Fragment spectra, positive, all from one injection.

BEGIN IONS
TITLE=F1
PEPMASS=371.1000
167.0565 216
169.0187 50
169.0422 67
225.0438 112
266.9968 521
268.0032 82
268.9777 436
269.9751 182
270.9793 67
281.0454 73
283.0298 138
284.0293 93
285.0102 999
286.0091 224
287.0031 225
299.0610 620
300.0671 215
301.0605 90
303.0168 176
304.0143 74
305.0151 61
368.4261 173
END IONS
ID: Likely siloxane background ion. tR 528 s.

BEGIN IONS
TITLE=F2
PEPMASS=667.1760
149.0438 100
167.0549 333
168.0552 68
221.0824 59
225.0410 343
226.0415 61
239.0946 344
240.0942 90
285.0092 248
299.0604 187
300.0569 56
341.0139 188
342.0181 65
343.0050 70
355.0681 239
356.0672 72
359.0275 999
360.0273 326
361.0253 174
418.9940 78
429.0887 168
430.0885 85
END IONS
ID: Likely siloxane background ion. tR 556 s.

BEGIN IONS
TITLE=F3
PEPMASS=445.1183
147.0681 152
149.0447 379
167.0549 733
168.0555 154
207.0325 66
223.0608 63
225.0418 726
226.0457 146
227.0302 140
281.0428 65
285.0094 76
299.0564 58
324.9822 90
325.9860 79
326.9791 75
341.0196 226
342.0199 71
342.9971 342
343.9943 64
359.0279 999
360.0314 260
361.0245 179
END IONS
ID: Likely siloxane background ion. tR 556 s.

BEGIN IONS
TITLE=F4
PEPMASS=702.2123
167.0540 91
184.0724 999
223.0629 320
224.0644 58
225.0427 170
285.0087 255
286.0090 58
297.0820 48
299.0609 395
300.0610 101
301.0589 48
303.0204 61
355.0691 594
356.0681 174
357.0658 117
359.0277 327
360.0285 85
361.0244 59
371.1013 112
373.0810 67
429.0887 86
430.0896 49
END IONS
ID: Likely siloxane background ion. tR 558 s.

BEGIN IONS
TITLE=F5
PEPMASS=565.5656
281.2944 159 C18H37N2+
282.2778 997 C18H36NO+
283.2819 221
284.2844 22
299.3046 174 C18H39N2O+
300.3062 33
309.3255 151 C20H41N2+
310.3091 999 C20H40NO+
311.3122 259
312.3203 27
327.3361 186 C20H43N2O+
328.3393 45
565.5697 37 C36H73N2O2+ precursor
END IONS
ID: [M+H]+ of C36H72N2O2; probably N-[2-(hexadecanoylamino)ethyl]octadecanamide, CCCCCCCCCCCCCCCCCC(=O)NCCNC(=O)CCCCCCCCCCCCCCC or a near isomer. tR 561 s.
Ranked candidates for C36H72N2O2 [M+H]+: N-[2-(hexadecanoylamino)ethyl]octadecanamide, CCCCCCCCCCCCCCCCCC(=O)NCCNC(=O)CCCCCCCCCCCCCCC 0.73 | not listed 0.27

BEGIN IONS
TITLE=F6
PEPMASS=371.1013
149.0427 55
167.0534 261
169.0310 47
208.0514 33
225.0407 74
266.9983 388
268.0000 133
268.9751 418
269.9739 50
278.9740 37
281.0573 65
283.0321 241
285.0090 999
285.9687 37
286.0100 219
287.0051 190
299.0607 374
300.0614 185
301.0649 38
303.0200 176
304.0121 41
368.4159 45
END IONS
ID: Likely siloxane background ion. tR 569 s.

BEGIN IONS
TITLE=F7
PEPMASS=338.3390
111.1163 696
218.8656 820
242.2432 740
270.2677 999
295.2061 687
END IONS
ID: Tentative composition C22H44NO+. This scan alone may not settle the call. Much of the strong signal is not assigned to this ion. tR 579 s.

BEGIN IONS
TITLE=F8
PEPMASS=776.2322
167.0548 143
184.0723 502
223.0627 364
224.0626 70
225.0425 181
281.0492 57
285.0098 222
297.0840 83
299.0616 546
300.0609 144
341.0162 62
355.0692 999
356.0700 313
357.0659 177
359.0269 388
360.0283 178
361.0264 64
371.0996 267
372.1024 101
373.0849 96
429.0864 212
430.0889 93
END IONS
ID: Likely siloxane background ion. tR 580 s.

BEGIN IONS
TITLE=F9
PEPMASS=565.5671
281.2928 186 C18H37N2+
282.2776 999 C18H36NO+
283.2816 290
299.3032 158 C18H39N2O+
309.3268 220 C20H41N2+
310.3103 897 C20H40NO+
311.2761 44
311.3097 326
327.3296 46
328.3335 84
565.5708 54 C36H73N2O2+ precursor
END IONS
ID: [M+H]+ of C36H72N2O2; probably N-[2-(hexadecanoylamino)ethyl]octadecanamide, CCCCCCCCCCCCCCCCCC(=O)NCCNC(=O)CCCCCCCCCCCCCCC or a near isomer. Class: Fatty Acyls. tR 592 s.
Ranked candidates for C36H72N2O2 [M+H]+: N-[2-(hexadecanoylamino)ethyl]octadecanamide, CCCCCCCCCCCCCCCCCC(=O)NCCNC(=O)CCCCCCCCCCCCCCC 0.73 | not listed 0.27

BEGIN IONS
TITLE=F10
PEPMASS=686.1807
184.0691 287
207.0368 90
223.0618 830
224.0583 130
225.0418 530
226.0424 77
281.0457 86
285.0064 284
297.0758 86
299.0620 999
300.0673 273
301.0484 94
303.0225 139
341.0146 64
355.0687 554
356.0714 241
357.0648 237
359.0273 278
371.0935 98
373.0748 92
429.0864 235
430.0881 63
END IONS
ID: Likely siloxane background ion. tR 594 s.

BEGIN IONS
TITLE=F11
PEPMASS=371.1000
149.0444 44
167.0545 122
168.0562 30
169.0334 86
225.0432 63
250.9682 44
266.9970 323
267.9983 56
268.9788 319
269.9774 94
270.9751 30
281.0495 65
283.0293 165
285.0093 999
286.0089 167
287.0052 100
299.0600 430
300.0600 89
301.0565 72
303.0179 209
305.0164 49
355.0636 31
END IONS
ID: Likely siloxane background ion. tR 595 s.

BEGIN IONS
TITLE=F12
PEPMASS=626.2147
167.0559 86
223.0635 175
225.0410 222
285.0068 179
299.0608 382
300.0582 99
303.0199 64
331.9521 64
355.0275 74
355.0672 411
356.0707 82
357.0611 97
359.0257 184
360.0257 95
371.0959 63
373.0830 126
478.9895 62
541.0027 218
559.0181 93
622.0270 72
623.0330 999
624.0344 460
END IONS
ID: Likely siloxane background ion. tR 595 s.

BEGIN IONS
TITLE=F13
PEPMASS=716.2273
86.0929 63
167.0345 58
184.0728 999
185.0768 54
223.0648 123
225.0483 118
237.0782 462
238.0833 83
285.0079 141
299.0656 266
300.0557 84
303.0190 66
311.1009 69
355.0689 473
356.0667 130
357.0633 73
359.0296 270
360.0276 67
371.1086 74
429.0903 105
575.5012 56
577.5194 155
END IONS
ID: Likely siloxane background ion. This scan alone may not settle the call. tR 597 s.

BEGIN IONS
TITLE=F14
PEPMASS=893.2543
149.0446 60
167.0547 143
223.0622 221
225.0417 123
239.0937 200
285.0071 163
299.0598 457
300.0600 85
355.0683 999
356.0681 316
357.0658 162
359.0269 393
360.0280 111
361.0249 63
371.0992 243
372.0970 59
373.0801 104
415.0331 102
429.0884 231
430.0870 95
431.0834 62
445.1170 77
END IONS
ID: Likely siloxane background ion. tR 602 s.

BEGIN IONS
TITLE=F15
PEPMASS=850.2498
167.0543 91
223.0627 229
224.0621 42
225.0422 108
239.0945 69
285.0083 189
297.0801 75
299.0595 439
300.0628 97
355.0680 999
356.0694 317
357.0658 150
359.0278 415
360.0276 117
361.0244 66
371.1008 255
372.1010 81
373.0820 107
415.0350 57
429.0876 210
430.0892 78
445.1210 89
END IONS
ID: Likely siloxane background ion. tR 603 s.

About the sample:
Acquired on: maXis
Run type: blank
Study: S aureus infection biomarkers
Tags: GNPS, Metabolomics, plasma, human
Accession: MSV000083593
